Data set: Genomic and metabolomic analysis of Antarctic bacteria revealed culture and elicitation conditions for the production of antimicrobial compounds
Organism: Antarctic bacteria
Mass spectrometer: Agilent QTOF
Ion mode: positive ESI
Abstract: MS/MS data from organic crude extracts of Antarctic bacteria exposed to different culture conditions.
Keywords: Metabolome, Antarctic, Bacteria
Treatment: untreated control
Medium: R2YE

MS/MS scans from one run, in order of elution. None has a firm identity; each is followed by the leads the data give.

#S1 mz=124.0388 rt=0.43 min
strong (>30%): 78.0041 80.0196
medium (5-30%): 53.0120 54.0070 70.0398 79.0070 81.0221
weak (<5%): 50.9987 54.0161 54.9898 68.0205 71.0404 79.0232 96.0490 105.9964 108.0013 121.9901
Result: Ion formula C6H6NO2+; adduct and structure open. This scan alone may not settle the call. Some main peaks are unassigned, so the spectrum may be mixed.

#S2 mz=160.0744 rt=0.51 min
strong (>30%): 130.0647 [C9H8N+]
medium (5-30%): 58.0642 77.0375 [C6H5+] 89.0386 [C7H5+] 90.0449 101.0363 103.0536 [C8H7+] 107.0588 115.0542 [C9H7+] 117.0565 118.0631 [C8H8N+] 143.0707 158.0581
weak (<5%): 51.0214 60.0825 61.0275 78.0330 93.0310 116.0622 129.0565 130.9734 131.0681
Result: [M+H]+ of C10H9NO; best candidate, uncertain: quinolin-4-ylmethanol, OCc1ccnc2ccccc12. Likely class: Quinolines and derivatives. (p = 0.54).
Structure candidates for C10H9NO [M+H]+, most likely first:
- 0.54 quinolin-4-ylmethanol, OCc1ccnc2ccccc12
- 0.46 something else

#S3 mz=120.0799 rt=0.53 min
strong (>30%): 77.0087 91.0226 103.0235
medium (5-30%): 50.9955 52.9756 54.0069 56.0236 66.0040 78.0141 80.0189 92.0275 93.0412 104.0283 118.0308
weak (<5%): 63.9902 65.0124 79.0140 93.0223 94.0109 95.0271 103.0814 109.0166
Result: Best ion formula, uncertain: C8H10N+. Some main peaks are unassigned, so the spectrum may be mixed.

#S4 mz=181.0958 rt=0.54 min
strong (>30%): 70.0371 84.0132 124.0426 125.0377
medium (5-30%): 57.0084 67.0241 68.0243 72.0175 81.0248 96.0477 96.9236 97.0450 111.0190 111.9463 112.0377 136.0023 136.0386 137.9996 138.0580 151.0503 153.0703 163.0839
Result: Ion formula C9H13N2O2+; adduct and structure open. This scan alone may not settle the call. Some main peaks are unassigned, so the spectrum may be mixed.

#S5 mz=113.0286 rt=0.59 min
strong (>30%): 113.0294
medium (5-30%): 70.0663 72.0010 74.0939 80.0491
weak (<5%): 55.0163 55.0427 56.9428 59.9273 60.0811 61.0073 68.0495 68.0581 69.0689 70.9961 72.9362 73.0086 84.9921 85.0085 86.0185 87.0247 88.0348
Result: Precursor loses HCN to 86.0185. Low-mass fragments fit 68.0495 C4H6N+.

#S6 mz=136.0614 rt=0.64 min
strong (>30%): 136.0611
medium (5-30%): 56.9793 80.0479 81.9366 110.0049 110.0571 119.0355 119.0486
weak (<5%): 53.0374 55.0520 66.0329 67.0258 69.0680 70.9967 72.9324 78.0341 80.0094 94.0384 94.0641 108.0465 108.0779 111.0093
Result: Best ion formula, uncertain: C5H6N5+.

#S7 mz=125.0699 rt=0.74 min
strong (>30%): 56.0304 70.0426 97.0530
medium (5-30%): 54.0215 55.0346 57.9159 69.0469 77.0170 80.0266 80.0367 83.0484 [C5H7O+] 84.0380 84.0545 98.0335 98.0525 99.0635
weak (<5%): 68.0253 68.9789 73.0287 74.9976 101.0101 102.0205
Result: Likely formula C6H8N2O ([M+H]+, ion C6H9N2O+). This scan alone may not settle the call. (p = 0.75)

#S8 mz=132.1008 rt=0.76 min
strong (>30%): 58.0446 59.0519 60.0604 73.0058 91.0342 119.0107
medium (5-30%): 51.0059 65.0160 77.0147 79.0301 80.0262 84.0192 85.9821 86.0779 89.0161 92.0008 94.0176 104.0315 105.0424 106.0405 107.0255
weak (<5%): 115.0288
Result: Ion formula C6H14NO2+; adduct and structure open. This scan alone may not settle the call. Some main peaks are unassigned, so the spectrum may be mixed.

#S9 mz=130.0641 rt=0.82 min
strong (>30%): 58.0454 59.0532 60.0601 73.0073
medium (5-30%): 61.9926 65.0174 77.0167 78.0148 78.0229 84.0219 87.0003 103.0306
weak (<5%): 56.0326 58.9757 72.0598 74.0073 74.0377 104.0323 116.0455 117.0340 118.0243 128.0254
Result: Best ion formula, uncertain: C9H8N+. This scan alone may not settle the call. Some main peaks are unassigned, so the spectrum may be mixed.

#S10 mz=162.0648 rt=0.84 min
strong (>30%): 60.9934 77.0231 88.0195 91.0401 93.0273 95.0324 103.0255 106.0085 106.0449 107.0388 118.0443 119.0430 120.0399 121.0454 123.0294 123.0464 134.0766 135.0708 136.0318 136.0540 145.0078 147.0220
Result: Best ion formula, uncertain: C8H8N3O+. This scan alone may not settle the call.

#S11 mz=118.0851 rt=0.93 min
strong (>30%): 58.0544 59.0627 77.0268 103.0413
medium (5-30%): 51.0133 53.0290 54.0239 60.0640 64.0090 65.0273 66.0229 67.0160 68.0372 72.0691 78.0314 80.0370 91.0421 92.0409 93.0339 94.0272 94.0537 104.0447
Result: Best ion formula, uncertain: C5H12NO2+. This scan alone may not settle the call. Some main peaks are unassigned, so the spectrum may be mixed.

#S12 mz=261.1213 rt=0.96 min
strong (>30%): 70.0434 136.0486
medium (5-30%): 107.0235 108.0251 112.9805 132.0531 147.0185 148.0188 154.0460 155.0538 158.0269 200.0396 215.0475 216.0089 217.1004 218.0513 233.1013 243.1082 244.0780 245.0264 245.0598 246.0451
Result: Ion formula C14H17N2O3+; adduct and structure open. This scan alone may not settle the call.

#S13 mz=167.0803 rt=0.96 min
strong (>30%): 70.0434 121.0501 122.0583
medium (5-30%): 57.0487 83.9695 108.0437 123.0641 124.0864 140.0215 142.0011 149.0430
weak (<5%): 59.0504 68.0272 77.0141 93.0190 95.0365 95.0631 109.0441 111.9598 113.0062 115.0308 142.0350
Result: Best ion formula, uncertain: C8H11N2O2+. Some main peaks are unassigned, so the spectrum may be mixed.

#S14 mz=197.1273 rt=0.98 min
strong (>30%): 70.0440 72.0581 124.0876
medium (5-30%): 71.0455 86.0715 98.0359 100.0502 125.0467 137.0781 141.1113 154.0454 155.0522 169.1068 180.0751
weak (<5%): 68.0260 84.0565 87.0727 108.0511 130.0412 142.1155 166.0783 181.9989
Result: Ion formula C10H17N2O2+; adduct and structure open. This scan alone may not settle the call. Some main peaks are unassigned, so the spectrum may be mixed.

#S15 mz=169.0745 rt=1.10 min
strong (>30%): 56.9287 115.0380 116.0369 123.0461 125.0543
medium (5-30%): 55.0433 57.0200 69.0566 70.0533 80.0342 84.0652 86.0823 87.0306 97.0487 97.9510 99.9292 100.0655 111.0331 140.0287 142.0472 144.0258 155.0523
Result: Ion formula C11H9N2+; adduct and structure open. This scan alone may not settle the call.

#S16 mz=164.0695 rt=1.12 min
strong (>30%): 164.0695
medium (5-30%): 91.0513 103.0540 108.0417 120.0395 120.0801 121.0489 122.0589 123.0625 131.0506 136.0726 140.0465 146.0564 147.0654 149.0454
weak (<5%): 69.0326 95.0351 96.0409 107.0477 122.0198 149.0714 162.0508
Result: Likely formula C9H9NO2 ([M+H]+, ion C9H10NO2+).

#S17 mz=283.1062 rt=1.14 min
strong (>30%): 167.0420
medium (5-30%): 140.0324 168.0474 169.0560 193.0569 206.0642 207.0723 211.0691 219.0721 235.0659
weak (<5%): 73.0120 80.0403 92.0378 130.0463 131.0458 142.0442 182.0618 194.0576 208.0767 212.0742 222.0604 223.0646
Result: Ion formula C16H15N2O3+; adduct and structure open. This scan alone may not settle the call. Some main peaks are unassigned, so the spectrum may be mixed.

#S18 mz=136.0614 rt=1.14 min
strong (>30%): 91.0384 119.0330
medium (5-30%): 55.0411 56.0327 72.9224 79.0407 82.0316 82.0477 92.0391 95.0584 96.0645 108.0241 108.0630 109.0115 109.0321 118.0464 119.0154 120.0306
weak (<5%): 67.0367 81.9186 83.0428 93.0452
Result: Best ion formula, uncertain: C5H6N5+.

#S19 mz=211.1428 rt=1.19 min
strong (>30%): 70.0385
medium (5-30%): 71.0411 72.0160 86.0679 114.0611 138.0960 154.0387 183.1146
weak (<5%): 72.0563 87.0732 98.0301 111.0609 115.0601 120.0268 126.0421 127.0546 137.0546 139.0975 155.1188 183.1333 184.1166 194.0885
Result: Best ion formula, uncertain: C11H19N2O2+. Some main peaks are unassigned, so the spectrum may be mixed.

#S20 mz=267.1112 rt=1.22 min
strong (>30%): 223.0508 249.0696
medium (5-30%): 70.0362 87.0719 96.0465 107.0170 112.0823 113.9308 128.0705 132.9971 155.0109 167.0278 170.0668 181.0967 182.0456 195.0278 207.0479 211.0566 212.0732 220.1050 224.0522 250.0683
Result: Best ion formula, uncertain: C16H15N2O2+. This scan alone may not settle the call.

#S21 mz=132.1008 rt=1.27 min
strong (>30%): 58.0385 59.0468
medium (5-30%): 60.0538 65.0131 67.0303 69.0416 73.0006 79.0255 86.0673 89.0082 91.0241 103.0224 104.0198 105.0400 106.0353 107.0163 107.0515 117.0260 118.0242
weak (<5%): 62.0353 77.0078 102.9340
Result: Ion formula C6H14NO2+; adduct and structure open. Some main peaks are unassigned, so the spectrum may be mixed.

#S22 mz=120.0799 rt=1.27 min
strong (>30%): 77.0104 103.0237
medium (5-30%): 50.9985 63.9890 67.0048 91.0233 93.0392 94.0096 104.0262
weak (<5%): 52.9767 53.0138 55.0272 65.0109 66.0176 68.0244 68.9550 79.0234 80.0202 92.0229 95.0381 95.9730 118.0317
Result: Best ion formula, uncertain: C8H10N+. Some main peaks are unassigned, so the spectrum may be mixed.
